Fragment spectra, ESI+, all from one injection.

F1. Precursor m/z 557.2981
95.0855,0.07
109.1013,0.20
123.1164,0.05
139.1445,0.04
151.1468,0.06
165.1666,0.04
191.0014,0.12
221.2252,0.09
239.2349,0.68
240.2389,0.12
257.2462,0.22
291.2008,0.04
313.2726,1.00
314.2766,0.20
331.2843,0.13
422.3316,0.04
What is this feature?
A weak lead: SQMG 16:0, C25H48O11S, [M+H]+. Confidence 0.65. Retention time: 5.7 min.
Peak assignments: 331.2843 C19H39O4+; 313.2726 C19H37O3+; 291.2008 C15H31O3S+; 257.2462 C16H33O2+; 239.2349 C16H31O+; 221.2252 C16H29+; 191.0014 C6H7O5S+; 151.1468 C11H19+; 123.1164 C9H15+; 109.1013 C8H13+; 95.0855 C7H11+

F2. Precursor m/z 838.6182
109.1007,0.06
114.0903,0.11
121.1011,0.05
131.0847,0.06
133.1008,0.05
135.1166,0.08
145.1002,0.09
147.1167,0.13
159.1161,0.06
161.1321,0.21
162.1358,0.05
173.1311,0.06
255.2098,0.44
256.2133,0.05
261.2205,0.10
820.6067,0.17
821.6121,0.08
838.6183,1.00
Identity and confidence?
Best ion formula, uncertain: C51H84NO8+. Confidence 0.53. Retention time: 5.6 min.
Candidates for C51H83NO8 [M+H]+, with the chance of each: CCC=CCC=CCC=CCCCCCCCC(=O)OCC1OC(OC2CCC3(C)C(CCC4C3CCC3(C)C4CC4OC5(CCC(C)CN5)C(C)C43)C2)C(O)C(O)C1O (in silico) 0.12; not listed 0.88
Peak assignments: 838.6183 C51H84NO8+ precursor; 820.6067 C51H82NO7+ (loss of H2O); 261.2205 C18H29O+; 173.1311 C13H17+; 159.1161 C12H15+; 145.1002 C11H13+; 135.1166 C10H15+; 133.1008 C10H13+; 131.0847 C10H11+; 121.1011 C9H13+; 114.0903 C6H12NO+; 109.1007 C8H13+

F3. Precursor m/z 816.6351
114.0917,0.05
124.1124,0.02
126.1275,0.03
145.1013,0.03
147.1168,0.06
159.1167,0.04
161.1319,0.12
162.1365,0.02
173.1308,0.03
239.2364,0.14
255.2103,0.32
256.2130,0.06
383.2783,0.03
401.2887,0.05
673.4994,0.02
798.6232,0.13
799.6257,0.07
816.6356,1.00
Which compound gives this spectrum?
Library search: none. Formula: undetermined. Losses from the precursor: H2O to 798.6232. By mass alone: 159.1167 C12H15+, 145.1013 C11H13+, 126.1275 C8H16N+, 124.1124 C8H14N+. Retention time: 5.9 min.

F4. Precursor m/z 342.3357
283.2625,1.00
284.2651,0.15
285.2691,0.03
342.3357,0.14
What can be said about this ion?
[M]+ of C21H44NO2; probably hexadecanoylcholine, CCCCCCCCCCCCCCCC(=O)OCC[N+](C)(C)C or a near isomer. Confidence 0.73. Retention time: 6.2 min.
Candidates for C21H44NO2 [M]+, with the chance of each: hexadecanoylcholine, CCCCCCCCCCCCCCCC(=O)OCC[N+](C)(C)C 0.73; not listed 0.27
Peak assignments: 342.3357 C21H44NO2+ precursor; 283.2625 C18H35O2+ (loss of C3H9N)

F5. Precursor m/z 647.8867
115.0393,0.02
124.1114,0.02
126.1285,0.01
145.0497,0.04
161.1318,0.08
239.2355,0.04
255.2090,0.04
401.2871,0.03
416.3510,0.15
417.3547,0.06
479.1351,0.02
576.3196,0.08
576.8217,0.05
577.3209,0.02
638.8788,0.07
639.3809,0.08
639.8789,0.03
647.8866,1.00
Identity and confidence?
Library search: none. Formula: undetermined. By mass alone: 126.1285 C8H16N+, 115.0393 C5H7O3+. Retention time: 5.9 min.

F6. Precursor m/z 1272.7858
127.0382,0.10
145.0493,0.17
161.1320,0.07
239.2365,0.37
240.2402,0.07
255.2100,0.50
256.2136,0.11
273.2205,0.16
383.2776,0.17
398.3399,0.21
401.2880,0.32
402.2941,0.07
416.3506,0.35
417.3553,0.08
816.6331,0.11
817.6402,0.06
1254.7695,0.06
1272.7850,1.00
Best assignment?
C66H114NO22+; most likely C66H113NO22 as [M+H]+. No structure assigned. Confidence 0.71. Retention time: 5.9 min.
Peak assignments: 1272.7850 C66H114NO22+ precursor; 1254.7695 C66H112NO21+ (loss of H2O); 817.6402 C46H89O11+; 816.6331 C49H86NO8+; 416.3506 C27H46NO2+; 401.2880 C22H41O6+; 398.3399 C27H44NO+; 383.2776 C22H39O5+; 273.2205 C19H29O+; 239.2365 C16H31O+; 145.0493 C6H9O4+; 127.0382 C6H7O3+

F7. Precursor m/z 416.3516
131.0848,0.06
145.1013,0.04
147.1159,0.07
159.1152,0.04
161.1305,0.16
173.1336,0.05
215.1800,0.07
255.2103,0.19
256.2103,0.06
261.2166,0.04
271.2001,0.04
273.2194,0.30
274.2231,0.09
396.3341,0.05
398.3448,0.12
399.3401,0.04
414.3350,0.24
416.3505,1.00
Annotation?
Composition C27H46NO2+; not identified further. Retention time: 5.1 min.

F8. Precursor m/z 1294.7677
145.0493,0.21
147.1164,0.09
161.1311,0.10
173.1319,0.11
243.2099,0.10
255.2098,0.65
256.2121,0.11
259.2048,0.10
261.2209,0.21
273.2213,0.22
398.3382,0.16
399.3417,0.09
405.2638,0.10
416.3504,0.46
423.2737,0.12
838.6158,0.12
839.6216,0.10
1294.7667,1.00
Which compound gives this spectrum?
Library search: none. Formula: undetermined. Retention time: 5.6 min.

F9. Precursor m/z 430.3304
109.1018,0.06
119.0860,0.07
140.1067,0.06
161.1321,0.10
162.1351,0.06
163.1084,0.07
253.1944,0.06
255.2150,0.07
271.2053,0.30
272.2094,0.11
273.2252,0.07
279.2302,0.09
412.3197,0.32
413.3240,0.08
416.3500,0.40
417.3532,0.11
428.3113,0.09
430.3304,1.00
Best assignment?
Best ion formula, uncertain: C27H44NO3+. Retention time: 5.3 min.

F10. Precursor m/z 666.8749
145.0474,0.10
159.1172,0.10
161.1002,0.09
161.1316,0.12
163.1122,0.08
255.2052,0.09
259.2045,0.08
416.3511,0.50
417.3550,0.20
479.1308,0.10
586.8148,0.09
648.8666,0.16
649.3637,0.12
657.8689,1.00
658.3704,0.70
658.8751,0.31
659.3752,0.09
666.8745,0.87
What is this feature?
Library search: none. Formula: undetermined. Losses from the precursor: H2O to 648.8666. By mass alone: 159.1172 C12H15+. Retention time: 4.9 min.

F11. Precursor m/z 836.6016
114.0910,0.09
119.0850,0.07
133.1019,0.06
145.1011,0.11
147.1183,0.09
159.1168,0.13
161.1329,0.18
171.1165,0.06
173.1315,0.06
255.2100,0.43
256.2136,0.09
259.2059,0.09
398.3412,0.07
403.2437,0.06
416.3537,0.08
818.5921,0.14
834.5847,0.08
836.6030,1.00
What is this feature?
Best ion formula, uncertain: C51H82NO8+. Confidence 0.70. Retention time: 4.9 min.
Peak assignments: 836.6030 C51H82NO8+ precursor; 818.5921 C51H80NO7+ (loss of H2O); 416.3537 C27H46NO2+; 403.2437 C31H31+; 398.3412 C27H44NO+; 259.2059 C18H27O+; 173.1315 C13H17+; 171.1165 C13H15+; 159.1168 C12H15+; 145.1011 C11H13+; 133.1019 C10H13+; 119.0850 C9H11+; 114.0910 C6H12NO+

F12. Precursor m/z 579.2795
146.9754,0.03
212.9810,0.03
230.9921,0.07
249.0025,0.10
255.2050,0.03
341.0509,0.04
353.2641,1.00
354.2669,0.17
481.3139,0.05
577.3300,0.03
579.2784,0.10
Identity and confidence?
Probably SQMG 16:0, C25H48O11S, as [M+Na]+. Confidence 0.74. Retention time: 5.8 min.
Peak assignments: 579.2784 C25H48NaO11S+ precursor; 481.3139 C25H46NaO7+ (loss of H2O4S); 353.2641 C19H38NaO4+

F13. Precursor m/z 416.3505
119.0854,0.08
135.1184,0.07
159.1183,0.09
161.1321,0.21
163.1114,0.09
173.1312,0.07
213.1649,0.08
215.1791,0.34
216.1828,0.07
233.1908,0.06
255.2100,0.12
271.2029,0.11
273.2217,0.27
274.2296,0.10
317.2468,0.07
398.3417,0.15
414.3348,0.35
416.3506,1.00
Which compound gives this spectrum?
Composition C27H46NO2+; not identified further. Confidence 1.00. Retention time: 5.1 min.
Peak assignments: 416.3506 C27H46NO2+ precursor; 398.3417 C27H44NO+ (loss of H2O); 317.2468 C21H33O2+ (loss of C6H13N); 273.2217 C19H29O+; 233.1908 C16H25O+; 215.1791 C16H23+; 213.1649 C16H21+; 173.1312 C13H17+; 163.1114 C11H15O+; 119.0854 C9H11+

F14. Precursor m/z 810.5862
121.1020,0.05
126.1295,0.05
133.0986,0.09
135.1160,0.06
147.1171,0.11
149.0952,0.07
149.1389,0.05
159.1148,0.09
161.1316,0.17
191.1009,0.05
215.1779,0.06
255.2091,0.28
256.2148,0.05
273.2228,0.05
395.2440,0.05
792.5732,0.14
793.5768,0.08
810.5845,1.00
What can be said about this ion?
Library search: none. Formula: undetermined. Losses from the precursor: H2O to 792.5732. By mass alone: 149.1389 C5H17N4O+, 121.1020 C9H13+. Retention time: 5.2 min.

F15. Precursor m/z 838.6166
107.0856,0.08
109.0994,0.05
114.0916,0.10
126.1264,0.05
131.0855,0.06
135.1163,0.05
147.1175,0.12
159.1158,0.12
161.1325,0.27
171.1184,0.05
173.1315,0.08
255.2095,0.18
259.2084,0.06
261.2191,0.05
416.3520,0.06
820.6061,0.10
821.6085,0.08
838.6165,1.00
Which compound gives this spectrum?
Best ion formula, uncertain: C51H84NO8+. Confidence 0.53. Retention time: 5.6 min.
Candidates for C51H83NO8 [M+H]+, with the chance of each: CCC=CCC=CCC=CCCCCCCCC(=O)OCC1OC(OC2CCC3(C)C(CCC4C3CCC3(C)C4CC4OC5(CCC(C)CN5)C(C)C43)C2)C(O)C(O)C1O (in silico) 0.12; not listed 0.88
Peak assignments: 838.6165 C51H84NO8+ precursor; 820.6061 C51H82NO7+ (loss of H2O); 416.3520 C27H46NO2+; 261.2191 C18H29O+; 173.1315 C13H17+; 159.1158 C12H15+; 135.1163 C10H15+; 131.0855 C10H11+; 126.1264 C8H16N+; 114.0916 C6H12NO+; 107.0856 C8H11+

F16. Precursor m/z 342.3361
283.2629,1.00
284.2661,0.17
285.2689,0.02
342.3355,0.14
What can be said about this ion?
[M]+ of C21H44NO2; probably hexadecanoylcholine, CCCCCCCCCCCCCCCC(=O)OCC[N+](C)(C)C or a near isomer. Confidence 0.73. Retention time: 6.3 min.
Candidates for C21H44NO2 [M]+, with the chance of each: hexadecanoylcholine, CCCCCCCCCCCCCCCC(=O)OCC[N+](C)(C)C 0.73; not listed 0.27
Peak assignments: 342.3355 C21H44NO2+ precursor; 283.2629 C18H35O2+ (loss of C3H9N)

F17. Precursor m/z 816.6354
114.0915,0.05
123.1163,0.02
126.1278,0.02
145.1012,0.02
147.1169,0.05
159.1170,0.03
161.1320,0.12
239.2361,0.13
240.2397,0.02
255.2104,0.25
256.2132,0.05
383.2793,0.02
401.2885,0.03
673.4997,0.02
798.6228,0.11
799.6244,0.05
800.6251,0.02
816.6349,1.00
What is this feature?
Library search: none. Formula: undetermined. Losses from the precursor: H2O to 798.6228. By mass alone: 159.1170 C12H15+, 145.1012 C11H13+, 126.1278 C8H16N+, 123.1163 C9H15+. Retention time: 5.9 min.

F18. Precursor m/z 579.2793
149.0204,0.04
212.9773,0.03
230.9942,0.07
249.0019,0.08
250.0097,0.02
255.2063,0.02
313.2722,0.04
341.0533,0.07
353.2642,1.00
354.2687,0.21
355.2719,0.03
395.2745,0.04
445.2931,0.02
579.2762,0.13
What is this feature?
Probably SQMG 16:0, C25H48O11S, as [M+Na]+. Confidence 0.75. Retention time: 5.7 min.
Peak assignments: 579.2762 C25H48NaO11S+ precursor; 353.2642 C19H38NaO4+

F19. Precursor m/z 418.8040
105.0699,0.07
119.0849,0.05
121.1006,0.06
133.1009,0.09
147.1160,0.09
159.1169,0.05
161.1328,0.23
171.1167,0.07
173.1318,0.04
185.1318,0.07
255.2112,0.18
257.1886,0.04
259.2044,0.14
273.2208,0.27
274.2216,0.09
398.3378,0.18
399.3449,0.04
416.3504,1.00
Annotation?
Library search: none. Formula: undetermined. By mass alone: 171.1167 C13H15+, 159.1169 C12H15+, 133.1009 C10H13+, 105.0699 C8H9+. Retention time: 4.9 min.

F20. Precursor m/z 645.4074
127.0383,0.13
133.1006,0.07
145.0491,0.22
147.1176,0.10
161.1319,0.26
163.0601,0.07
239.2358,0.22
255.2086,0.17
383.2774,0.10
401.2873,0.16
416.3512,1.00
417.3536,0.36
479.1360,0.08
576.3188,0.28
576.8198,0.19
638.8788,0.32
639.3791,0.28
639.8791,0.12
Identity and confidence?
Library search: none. Formula: undetermined. By mass alone: 133.1006 C10H13+. Retention time: 5.9 min.

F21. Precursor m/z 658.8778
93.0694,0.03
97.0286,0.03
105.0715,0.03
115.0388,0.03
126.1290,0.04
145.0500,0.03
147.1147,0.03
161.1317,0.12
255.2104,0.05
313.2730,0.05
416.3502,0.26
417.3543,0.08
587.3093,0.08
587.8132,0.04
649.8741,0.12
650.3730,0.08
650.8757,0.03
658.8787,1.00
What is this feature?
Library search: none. Formula: undetermined. By mass alone: 115.0388 C5H7O3+. Retention time: 5.5 min.

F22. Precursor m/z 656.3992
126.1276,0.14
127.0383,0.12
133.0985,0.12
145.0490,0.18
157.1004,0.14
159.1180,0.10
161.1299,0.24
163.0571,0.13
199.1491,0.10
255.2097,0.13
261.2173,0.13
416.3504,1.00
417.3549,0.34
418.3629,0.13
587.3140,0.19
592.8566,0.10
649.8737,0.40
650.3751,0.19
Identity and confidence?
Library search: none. Formula: undetermined. By mass alone: 126.1276 C8H16N+. Retention time: 5.6 min.

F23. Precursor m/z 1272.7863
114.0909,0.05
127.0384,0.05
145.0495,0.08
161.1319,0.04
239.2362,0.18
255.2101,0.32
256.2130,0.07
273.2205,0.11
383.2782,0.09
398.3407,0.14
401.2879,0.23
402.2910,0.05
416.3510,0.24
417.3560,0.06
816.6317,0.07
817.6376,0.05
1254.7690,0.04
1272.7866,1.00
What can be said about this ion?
C66H114NO22+; most likely C66H113NO22 as [M+H]+. No structure assigned. Confidence 0.71. Retention time: 5.9 min.
Peak assignments: 1272.7866 C66H114NO22+ precursor; 1254.7690 C66H112NO21+ (loss of H2O); 816.6317 C49H86NO8+; 416.3510 C27H46NO2+; 401.2879 C22H41O6+; 398.3407 C27H44NO+; 383.2782 C22H39O5+; 273.2205 C19H29O+; 239.2362 C16H31O+; 145.0495 C6H9O4+; 127.0384 C6H7O3+; 114.0909 C6H12NO+

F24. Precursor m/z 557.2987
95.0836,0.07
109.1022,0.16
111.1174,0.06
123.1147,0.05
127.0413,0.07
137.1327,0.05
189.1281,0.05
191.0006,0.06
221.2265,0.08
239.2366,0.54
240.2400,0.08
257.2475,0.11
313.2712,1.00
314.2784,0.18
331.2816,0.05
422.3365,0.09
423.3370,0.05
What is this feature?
A weak lead: SQMG 16:0, C25H48O11S, [M+H]+. Confidence 0.65. Retention time: 5.7 min.
Peak assignments: 331.2816 C19H39O4+; 313.2712 C19H37O3+; 257.2475 C16H33O2+; 239.2366 C16H31O+; 221.2265 C16H29+; 191.0006 C6H7O5S+; 189.1281 C13H17O+; 137.1327 C10H17+; 111.1174 C8H15+; 109.1022 C8H13+

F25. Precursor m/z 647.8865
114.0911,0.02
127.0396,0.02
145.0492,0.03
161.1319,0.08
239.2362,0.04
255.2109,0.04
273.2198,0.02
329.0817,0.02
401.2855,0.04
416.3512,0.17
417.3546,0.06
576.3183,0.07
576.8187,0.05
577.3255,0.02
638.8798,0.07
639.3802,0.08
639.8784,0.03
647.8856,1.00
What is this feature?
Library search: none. Formula: undetermined. Retention time: 5.9 min.

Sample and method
Organism: Solanum lycopersicum
MS platform: maXis
Material: dead petiole
Method: maXis QTOF, C18, positive mode
Study: 3D Nightshade MaXis
Tags: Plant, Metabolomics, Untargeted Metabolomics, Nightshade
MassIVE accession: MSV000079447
